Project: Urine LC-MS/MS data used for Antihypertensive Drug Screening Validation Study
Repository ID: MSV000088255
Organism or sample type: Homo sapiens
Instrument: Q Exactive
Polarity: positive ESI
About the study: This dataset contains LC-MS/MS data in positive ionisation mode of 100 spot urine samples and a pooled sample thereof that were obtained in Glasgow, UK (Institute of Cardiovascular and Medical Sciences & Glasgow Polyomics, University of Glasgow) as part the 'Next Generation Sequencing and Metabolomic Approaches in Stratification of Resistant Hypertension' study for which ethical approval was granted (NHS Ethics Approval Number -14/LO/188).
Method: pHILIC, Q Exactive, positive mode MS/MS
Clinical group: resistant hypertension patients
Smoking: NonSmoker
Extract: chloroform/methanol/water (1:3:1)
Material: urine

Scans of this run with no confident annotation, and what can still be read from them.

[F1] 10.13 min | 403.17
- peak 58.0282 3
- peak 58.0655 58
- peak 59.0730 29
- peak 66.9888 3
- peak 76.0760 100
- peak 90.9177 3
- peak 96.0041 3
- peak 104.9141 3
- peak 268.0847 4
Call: By mass alone: 76.0760 C3H10NO+, 58.0655 C3H8N+. No formula scored well. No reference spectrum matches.

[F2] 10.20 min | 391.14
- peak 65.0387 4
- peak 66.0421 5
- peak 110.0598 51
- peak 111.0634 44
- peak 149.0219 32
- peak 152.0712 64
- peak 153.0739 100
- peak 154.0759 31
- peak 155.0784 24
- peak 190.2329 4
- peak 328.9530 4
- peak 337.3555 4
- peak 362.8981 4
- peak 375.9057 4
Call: By mass alone: 152.0712 C8H10NO2+, 110.0598 C6H8NO+. No formula scored well. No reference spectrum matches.

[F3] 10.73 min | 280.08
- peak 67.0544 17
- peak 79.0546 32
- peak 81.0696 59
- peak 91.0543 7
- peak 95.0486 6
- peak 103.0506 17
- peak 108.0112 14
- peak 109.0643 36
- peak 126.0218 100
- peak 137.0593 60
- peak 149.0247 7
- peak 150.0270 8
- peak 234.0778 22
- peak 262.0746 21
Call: By mass alone: 103.0506 C3H7N2O2+, 91.0543 C7H7+, 81.0696 C6H9+, 79.0546 C6H7+, 67.0544 C5H7+. No formula scored well. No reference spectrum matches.

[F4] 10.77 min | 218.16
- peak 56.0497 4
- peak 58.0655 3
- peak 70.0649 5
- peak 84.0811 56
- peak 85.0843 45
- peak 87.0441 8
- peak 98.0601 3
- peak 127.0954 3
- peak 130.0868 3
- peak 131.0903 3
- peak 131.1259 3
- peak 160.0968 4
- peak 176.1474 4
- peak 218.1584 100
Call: No formula scored well. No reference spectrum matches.

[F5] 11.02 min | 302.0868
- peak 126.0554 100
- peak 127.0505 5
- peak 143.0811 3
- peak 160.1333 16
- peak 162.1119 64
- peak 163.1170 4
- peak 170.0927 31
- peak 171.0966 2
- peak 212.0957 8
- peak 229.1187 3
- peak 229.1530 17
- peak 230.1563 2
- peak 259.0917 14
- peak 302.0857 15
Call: By mass alone: 170.0927 C7H12N3O2+, 126.0554 C6H8NO2+. No formula scored well. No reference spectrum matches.

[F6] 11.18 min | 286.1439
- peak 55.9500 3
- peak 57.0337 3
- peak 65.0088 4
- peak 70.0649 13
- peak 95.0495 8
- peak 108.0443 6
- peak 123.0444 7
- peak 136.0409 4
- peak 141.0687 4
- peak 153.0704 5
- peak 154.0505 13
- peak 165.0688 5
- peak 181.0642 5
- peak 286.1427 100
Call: By mass alone: 153.0704 C12H9+, 123.0444 C7H7O2+, 108.0443 C6H6NO+, 95.0495 C6H7O+, 70.0649 C4H8N+, 57.0337 C3H5O+. No formula scored well. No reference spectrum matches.

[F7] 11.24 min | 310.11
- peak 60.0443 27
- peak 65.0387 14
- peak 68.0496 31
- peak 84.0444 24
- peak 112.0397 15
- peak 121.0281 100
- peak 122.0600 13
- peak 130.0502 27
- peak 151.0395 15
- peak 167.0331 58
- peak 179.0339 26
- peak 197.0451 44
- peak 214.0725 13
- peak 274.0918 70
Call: By mass alone: 130.0502 C5H8NO3+, 122.0600 C7H8NO+, 121.0281 C7H5O2+, 112.0397 C5H6NO2+, 84.0444 C4H6NO+, 68.0496 C4H6N+, 65.0387 C5H5+, 60.0443 C2H6NO+. No formula scored well. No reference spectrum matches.

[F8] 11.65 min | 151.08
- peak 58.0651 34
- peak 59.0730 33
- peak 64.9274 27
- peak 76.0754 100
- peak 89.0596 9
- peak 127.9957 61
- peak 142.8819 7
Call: By mass alone: 89.0596 C4H9O2+. No formula scored well. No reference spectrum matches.

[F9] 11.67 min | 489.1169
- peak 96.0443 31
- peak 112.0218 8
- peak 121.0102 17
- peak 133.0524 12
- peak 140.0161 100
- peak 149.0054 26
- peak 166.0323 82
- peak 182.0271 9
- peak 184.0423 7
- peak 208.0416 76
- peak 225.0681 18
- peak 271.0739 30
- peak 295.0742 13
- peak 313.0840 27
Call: By mass alone: 96.0443 C5H6NO+. No formula scored well. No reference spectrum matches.

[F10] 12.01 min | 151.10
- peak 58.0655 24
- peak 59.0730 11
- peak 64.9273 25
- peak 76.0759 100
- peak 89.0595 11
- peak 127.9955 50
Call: By mass alone: 58.0655 C3H8N+. No formula scored well. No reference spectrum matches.

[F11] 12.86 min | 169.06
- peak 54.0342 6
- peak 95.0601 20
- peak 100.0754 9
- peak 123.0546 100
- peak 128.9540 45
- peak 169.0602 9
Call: By mass alone: 100.0754 C5H10NO+, 95.0601 C5H7N2+, 54.0342 C3H4N+. No formula scored well. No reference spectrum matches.

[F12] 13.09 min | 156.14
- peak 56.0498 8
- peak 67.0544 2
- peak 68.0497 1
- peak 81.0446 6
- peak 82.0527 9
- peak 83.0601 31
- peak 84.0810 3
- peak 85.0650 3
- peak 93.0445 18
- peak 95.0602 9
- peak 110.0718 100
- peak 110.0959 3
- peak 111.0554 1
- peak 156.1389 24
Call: By mass alone: 56.0498 C3H6N+. No formula scored well. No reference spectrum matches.

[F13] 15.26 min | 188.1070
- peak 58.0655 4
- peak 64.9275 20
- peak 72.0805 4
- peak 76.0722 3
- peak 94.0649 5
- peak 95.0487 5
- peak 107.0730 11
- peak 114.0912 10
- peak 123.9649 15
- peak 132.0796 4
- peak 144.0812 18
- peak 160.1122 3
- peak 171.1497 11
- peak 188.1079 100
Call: By mass alone: 160.1122 C11H14N+, 144.0812 C10H10N+, 94.0649 C6H8N+. No formula scored well. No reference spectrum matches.

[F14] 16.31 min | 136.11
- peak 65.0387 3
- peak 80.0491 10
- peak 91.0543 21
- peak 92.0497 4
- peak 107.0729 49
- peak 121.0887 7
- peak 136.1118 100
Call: By mass alone: 80.0491 C5H6N+. No formula scored well. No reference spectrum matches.

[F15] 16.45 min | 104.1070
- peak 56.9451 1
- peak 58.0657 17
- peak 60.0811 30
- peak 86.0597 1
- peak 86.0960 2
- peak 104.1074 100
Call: By mass alone: 86.0960 C5H12N+, 60.0811 C3H10N+, 58.0657 C3H8N+. No formula scored well. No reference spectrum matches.

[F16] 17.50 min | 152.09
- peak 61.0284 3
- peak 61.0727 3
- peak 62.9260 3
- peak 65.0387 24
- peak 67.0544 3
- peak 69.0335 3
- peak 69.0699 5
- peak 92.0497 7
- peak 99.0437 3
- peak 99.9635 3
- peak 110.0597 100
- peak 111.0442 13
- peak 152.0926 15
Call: No formula scored well. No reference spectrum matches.

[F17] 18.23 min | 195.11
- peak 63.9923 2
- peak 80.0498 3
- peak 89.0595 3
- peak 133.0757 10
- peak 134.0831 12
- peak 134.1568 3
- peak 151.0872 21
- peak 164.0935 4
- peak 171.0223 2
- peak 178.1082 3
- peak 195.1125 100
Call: By mass alone: 164.0935 C7H10N5+, 89.0595 C4H9O2+. No formula scored well. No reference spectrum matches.

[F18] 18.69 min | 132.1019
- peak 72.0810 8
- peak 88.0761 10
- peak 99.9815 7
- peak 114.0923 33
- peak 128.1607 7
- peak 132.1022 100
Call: By mass alone: 88.0761 C4H10NO+, 72.0810 C4H10N+. No formula scored well. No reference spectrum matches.

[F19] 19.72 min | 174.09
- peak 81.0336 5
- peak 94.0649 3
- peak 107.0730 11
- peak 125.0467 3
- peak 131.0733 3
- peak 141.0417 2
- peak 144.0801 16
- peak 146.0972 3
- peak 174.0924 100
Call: By mass alone: 94.0649 C6H8N+, 81.0336 C5H5O+. No formula scored well. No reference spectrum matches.
